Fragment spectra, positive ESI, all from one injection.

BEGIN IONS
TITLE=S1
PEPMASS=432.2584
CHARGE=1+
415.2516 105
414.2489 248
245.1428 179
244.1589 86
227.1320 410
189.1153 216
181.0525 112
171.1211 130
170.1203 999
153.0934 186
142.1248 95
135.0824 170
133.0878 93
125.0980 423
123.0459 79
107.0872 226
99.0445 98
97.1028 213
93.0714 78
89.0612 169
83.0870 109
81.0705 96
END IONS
The ion is C21H38NO8+. This ion alone may not settle the call. Some main peaks are unassigned, so the spectrum may be mixed. Elutes at 3.7 min.

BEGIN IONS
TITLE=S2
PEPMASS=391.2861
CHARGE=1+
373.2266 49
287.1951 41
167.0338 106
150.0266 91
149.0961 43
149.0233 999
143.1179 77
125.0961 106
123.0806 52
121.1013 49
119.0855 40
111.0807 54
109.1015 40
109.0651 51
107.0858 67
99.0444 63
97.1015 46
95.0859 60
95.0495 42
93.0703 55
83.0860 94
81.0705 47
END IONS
Tentative composition C24H39O4+. Class: Benzene and substituted derivatives. Elutes at 3.7 min.
Annotated peaks: 167.0338 C8H7O4+; 149.0961 C10H13O+; 149.0233 C8H5O3+; 125.0961 C8H13O+; 123.0806 C8H11O+; 121.1013 C9H13+; 119.0855 C9H11+; 111.0807 C7H11O+; 109.0651 C7H9O+; 107.0858 C8H11+; 99.0444 C5H7O2+; 97.1015 C7H13+; 95.0859 C7H11+; 95.0495 C6H7O+; 93.0703 C7H9+; 83.0860 C6H11+; 81.0705 C6H9+

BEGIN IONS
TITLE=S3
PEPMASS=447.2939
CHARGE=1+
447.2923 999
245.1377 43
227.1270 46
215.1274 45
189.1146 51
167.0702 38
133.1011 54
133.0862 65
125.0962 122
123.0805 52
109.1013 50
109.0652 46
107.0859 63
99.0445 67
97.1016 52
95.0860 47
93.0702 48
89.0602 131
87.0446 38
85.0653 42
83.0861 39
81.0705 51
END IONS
Tentatively PPG (7), CC(O)COC(C)COC(C)COC(C)COC(C)COC(C)COC(C)CO or a related isomer (C21H44O8, [M+Na]+). This ion alone may not settle the call. Elutes at 3.7 min.
Annotated peaks: 447.2923 C21H44NaO8+ (precursor); 245.1377 C12H21O5+; 227.1270 C12H19O4+; 215.1274 C11H19O4+; 167.0702 C9H11O3+; 125.0962 C8H13O+; 123.0805 C8H11O+; 109.1013 C8H13+; 109.0652 C7H9O+; 107.0859 C8H11+; 99.0445 C5H7O2+; 97.1016 C7H13+; 95.0860 C7H11+; 93.0702 C7H9+; 89.0602 C4H9O2+; 87.0446 C4H7O2+; 85.0653 C5H9O+; 83.0861 C6H11+; 81.0705 C6H9+

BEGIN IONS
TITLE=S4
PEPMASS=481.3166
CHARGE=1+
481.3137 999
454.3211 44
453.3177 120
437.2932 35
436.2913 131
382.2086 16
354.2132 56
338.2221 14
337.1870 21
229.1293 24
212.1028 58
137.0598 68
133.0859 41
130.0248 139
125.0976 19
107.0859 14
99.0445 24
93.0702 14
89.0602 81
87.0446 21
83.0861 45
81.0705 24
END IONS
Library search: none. No confident formula. By mass alone: 107.0859 C8H11+, 99.0445 C5H7O2+, 93.0702 C7H9+, 89.0602 C4H9O2+, 87.0446 C4H7O2+, 83.0861 C6H11+, 81.0705 C6H9+. Possible markers: 89.0602 (polyethylene glycol unit). Elutes at 3.7 min.

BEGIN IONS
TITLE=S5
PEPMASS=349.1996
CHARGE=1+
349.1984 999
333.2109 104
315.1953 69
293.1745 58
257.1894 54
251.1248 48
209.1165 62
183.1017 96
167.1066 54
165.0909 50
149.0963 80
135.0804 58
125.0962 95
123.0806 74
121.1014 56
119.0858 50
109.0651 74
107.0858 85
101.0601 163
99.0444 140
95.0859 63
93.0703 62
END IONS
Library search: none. No confident formula. By mass alone: 149.0963 C10H13O+, 125.0962 C8H13O+, 123.0806 C8H11O+, 121.1014 C9H13+, 119.0858 C9H11+, 109.0651 C7H9O+, 107.0858 C8H11+, 101.0601 C5H9O2+, 99.0444 C5H7O2+, 95.0859 C7H11+, 93.0703 C7H9+. Elutes at 3.7 min.

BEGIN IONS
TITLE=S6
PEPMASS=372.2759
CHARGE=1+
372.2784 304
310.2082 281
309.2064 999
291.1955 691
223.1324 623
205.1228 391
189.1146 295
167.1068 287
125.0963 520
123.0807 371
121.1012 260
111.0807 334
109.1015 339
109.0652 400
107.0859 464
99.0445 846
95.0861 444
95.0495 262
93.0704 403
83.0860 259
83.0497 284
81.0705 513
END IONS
Tentative composition C20H38NO5+. A better scan would help confirm this. Elutes at 3.7 min.
Annotated peaks: 372.2784 C20H38NO5+ (precursor); 309.2064 C18H29O4+; 291.1955 C18H27O3+; 189.1146 C12H15NO+•; 167.1068 C10H15O2+; 125.0963 C8H13O+; 123.0807 C8H11O+; 121.1012 C9H13+; 111.0807 C7H11O+; 109.1015 C8H13+; 109.0652 C7H9O+; 107.0859 C8H11+; 99.0445 C5H7O2+; 95.0861 C7H11+; 95.0495 C6H7O+; 93.0704 C7H9+; 83.0860 C6H11+; 83.0497 C5H7O+; 81.0705 C6H9+

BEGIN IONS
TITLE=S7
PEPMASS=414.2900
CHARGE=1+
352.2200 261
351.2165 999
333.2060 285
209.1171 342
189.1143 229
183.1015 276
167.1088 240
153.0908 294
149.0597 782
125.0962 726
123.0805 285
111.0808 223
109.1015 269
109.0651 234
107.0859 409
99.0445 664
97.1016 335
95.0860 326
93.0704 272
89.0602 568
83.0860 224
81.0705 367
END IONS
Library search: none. No confident formula. By mass alone: 111.0808 C7H11O+, 109.1015 C8H13+, 109.0651 C7H9O+, 107.0859 C8H11+, 99.0445 C5H7O2+, 97.1016 C7H13+, 95.0860 C7H11+, 93.0704 C7H9+, 89.0602 C4H9O2+, 83.0860 C6H11+, 81.0705 C6H9+. Possible markers: 89.0602 (polyethylene glycol unit). Elutes at 3.7 min.

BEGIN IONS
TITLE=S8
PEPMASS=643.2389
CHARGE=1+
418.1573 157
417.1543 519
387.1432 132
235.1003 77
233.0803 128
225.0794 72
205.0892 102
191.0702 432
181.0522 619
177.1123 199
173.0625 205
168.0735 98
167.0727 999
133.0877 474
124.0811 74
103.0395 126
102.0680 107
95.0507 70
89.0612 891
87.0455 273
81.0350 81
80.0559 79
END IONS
The ion is C33H39O13+. A better scan would help confirm this. Elutes at 3.7 min.

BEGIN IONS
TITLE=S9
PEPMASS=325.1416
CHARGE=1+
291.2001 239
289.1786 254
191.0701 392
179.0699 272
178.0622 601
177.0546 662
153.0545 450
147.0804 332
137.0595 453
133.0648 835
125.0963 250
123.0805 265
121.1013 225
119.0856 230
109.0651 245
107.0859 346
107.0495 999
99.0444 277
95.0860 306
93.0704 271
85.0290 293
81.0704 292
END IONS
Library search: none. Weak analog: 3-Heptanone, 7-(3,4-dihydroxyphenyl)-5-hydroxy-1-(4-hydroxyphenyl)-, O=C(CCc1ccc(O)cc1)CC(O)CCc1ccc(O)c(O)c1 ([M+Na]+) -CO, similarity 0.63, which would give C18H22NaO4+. Ranked ion formulas (unconfirmed): C13H26O7P+ (score 0.33, explains 92%); C20H21O4+ (score 0.26, explains 92%). By mass alone: 125.0963 C8H13O+, 121.1013 C9H13+, 119.0856 C9H11+, 109.0651 C7H9O+, 107.0859 C8H11+, 107.0495 C7H7O+, 99.0444 C5H7O2+, 95.0860 C7H11+, 93.0704 C7H9+, 85.0290 C4H5O2+, 81.0704 C6H9+. Elutes at 3.7 min.

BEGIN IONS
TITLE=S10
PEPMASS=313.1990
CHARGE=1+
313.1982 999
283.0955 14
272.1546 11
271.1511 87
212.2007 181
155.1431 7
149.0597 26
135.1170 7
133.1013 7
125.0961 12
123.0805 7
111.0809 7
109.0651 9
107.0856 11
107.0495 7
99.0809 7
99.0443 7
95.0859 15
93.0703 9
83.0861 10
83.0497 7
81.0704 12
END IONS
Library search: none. No confident formula. By mass alone: 107.0856 C8H11+, 95.0859 C7H11+, 93.0703 C7H9+, 83.0861 C6H11+, 81.0704 C6H9+. Elutes at 3.7 min.

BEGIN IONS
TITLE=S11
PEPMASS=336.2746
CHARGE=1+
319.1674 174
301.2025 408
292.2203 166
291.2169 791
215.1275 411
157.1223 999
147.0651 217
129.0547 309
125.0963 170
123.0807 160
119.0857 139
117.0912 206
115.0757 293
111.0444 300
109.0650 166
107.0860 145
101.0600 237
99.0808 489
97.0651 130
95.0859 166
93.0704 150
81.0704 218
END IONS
Tentative composition C17H38NO5+. This spectrum alone may not be enough to confirm it. Elutes at 3.7 min.
Annotated peaks: 291.2169 C15H31O5+; 157.1223 C9H17O2+; 147.0651 C6H11O4+; 129.0547 C6H9O3+; 125.0963 C8H13O+; 123.0807 C8H11O+; 119.0857 C9H11+; 117.0912 C6H13O2+; 115.0757 C6H11O2+; 111.0444 C6H7O2+; 109.0650 C7H9O+; 107.0860 C8H11+; 101.0600 C5H9O2+; 99.0808 C6H11O+; 97.0651 C6H9O+; 95.0859 C7H11+; 93.0704 C7H9+; 81.0704 C6H9+

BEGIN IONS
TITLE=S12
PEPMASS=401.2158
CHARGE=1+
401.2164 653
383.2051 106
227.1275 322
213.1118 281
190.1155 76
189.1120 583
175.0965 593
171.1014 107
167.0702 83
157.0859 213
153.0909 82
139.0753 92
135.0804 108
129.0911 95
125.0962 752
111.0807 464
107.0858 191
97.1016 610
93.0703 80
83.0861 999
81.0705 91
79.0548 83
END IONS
Tentative composition C20H33O8+. Elutes at 3.7 min.
Annotated peaks: 401.2164 C20H33O8+ (precursor); 383.2051 C20H31O7+; 227.1275 C12H19O4+; 213.1118 C11H17O4+; 189.1120 C9H17O4+; 175.0965 C8H15O4+; 171.1014 C9H15O3+; 167.0702 C9H11O3+; 157.0859 C8H13O3+; 153.0909 C9H13O2+; 139.0753 C8H11O2+; 135.0804 C9H11O+; 129.0911 C7H13O2+; 125.0962 C8H13O+; 111.0807 C7H11O+; 107.0858 C8H11+; 97.1016 C7H13+; 93.0703 C7H9+; 83.0861 C6H11+; 81.0705 C6H9+; 79.0548 C6H7+

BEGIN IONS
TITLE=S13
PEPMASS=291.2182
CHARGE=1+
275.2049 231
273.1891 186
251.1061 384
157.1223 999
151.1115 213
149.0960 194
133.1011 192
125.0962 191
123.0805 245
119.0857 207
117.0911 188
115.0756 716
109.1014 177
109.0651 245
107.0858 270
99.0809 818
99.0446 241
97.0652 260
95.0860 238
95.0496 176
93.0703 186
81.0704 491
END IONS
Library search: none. No confident formula. By mass alone: 117.0911 C6H13O2+, 115.0756 C6H11O2+, 99.0809 C6H11O+, 81.0704 C6H9+. Elutes at 3.8 min.

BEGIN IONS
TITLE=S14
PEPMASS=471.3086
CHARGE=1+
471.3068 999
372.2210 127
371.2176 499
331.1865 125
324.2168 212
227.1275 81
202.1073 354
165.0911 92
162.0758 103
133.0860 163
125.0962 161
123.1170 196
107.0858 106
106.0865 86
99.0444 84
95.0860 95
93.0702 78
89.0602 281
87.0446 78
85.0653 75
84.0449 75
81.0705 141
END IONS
Tentative composition C24H43N2O7+. A better scan would help confirm this. Elutes at 3.8 min.
Annotated peaks: 471.3068 C24H43N2O7+ (precursor); 371.2176 C18H31N2O6+; 331.1865 C15H27N2O6+; 324.2168 C18H30NO4+; 227.1275 C12H19O4+; 202.1073 C9H16NO4+; 165.0911 C10H13O2+; 162.0758 C6H12NO4+; 125.0962 C8H13O+; 123.1170 C9H15+; 107.0858 C8H11+; 106.0865 C4H12NO2+; 99.0444 C5H7O2+; 95.0860 C7H11+; 93.0702 C7H9+; 87.0446 C4H7O2+; 85.0653 C5H9O+; 84.0449 C4H6NO+; 81.0705 C6H9+

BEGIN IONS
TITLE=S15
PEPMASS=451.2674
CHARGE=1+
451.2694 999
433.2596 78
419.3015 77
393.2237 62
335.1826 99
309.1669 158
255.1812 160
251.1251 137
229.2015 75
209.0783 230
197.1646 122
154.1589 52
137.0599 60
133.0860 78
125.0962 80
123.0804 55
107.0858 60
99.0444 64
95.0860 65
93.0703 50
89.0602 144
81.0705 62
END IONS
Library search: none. No confident formula. By mass alone: 154.1589 C10H20N+, 107.0858 C8H11+, 99.0444 C5H7O2+, 95.0860 C7H11+, 93.0703 C7H9+, 89.0602 C4H9O2+, 81.0705 C6H9+. Possible markers: 89.0602 (polyethylene glycol unit). Elutes at 3.8 min.

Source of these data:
Source given for the study: environmental samples
Instrument: Q Exactive
Study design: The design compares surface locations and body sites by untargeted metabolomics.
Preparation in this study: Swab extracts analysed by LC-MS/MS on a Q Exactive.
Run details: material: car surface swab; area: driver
Study: MS Human habitat Group 3
Tags: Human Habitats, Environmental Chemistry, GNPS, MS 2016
